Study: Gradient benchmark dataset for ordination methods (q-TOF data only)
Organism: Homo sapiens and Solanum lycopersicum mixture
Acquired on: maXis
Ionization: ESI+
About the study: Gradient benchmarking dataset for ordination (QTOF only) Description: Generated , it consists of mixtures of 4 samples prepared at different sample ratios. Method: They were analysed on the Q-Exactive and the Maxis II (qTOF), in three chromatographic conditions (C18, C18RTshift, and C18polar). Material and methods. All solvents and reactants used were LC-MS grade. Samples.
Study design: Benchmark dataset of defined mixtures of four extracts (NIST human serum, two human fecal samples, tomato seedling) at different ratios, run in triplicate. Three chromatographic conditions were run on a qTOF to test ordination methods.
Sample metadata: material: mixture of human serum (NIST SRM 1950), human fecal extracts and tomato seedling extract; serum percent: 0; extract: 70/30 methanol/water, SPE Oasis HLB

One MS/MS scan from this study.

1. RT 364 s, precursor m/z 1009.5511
strong (>30%): 1007.5734 681.3439 [C35H53O13+] 493.2385 311.2571 [C19H35O3+] 293.0667 [C14H13O7+]
Result: Best ion formula, uncertain: C56H81O16+. (p = 0.51)
